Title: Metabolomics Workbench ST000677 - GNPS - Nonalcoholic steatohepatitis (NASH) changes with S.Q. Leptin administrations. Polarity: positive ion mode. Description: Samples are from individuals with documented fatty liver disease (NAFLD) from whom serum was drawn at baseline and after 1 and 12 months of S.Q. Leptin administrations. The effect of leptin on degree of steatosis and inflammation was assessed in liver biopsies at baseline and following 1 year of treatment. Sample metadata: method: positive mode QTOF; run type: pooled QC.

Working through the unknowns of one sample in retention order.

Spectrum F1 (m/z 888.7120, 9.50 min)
871.7368 [100], 589.4800 [62] C37H65O5+, 615.4973 [59] C39H67O5+, 575.5024 [30] C37H67O4+, 577.5176 [28] C37H69O4+, 591.4987 [21] C37H67O5+, 603.5321 [17] C39H71O4+, 601.5184 [12] C39H69O4+, 569.4563 [10] C37H61O4+, 543.4399 [9] C35H59O4+
Identity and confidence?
Ion formula C57H94NO6+; adduct and structure open. Class: Glycerolipids. (p = 0.98)

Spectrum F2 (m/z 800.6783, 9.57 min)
800.6777 [100] C50H90NO6+ precursor, 577.5167 [62] C37H69O4+, 527.4096 [22] C34H55O4+, 501.3937 [14] C32H53O4+, 161.1320 [3] C12H17+, 520.5035 [2], 184.0743 [1]
What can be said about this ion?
Best ion formula, uncertain: C50H90NO6+.

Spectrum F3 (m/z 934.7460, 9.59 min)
934.7546 [100] C59H100NO7+ precursor, 623.5032 [21] C41H67O4+, 625.5189 [13] C41H69O4+, 917.7256 [10] C59H97O7+, 613.4791 [4] C39H65O5+, 649.5250 [2] C39H71NO6+•, 339.2927 [2] C24H37N+•, 647.4995 [1] C43H67O4+, 88.1124 [1], 899.7127 [1] C59H95O6+
What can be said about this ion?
C59H100NO7+; most likely C59H96O7 as [M+NH4]+. No structure assigned. (p = 0.89)

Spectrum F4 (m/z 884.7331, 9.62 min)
884.7357 [100] C55H98NO7+ precursor, 575.5031 [40] C37H67O4+, 573.4864 [18] C37H65O4+, 867.7064 [14] C55H95O7+, 577.5220 [4], 625.5198 [3] C41H69O4+, 549.4867 [3] C35H65O4+, 599.5019 [2] C39H67O4+, 601.5176 [2] C39H69O4+, 849.6937 [2] C55H93O6+
Best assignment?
Best ion formula, uncertain: C55H98NO7+.

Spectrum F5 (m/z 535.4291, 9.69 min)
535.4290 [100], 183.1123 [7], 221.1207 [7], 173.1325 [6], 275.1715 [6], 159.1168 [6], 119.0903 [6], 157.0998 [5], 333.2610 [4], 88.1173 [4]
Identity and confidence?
Fragments with one fitting formula: 173.1325 C13H17+, 159.1168 C12H15+.

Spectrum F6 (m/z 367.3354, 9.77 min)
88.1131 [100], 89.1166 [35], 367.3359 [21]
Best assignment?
Ion formula C27H43+; adduct and structure open. Possibly formed in the source. Much of the strong signal is not assigned to this ion.

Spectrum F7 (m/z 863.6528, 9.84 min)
863.6523 [100] C53H92KO6+ precursor, 604.5351 [25] C41H73K+•, 576.5041 [17] C39H69K+•, 603.5325 [10] C39H71O4+, 575.5015 [8] C37H67O4+, 88.1122 [4], 846.7230 [3], 578.5218 [1], 564.4671 [1], 550.4860 [1]
What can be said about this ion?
Best ion formula, uncertain: C53H92KO6+.

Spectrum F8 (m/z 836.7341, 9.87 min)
577.5172 [100] C37H69O4+, 551.4998 [77] C35H67O4+, 549.4840 [46] C35H65O4+, 523.4736 [22] C33H63O4+, 605.5499 [20] C39H73O4+, 88.1133 [20], 819.7007 [10] C51H95O7+, 563.4683 [9] C35H63O5+, 575.4985 [8], 313.2733 [4] C19H37O3+
Identity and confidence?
Best ion formula, uncertain: C51H98NO7+. (p = 0.67)
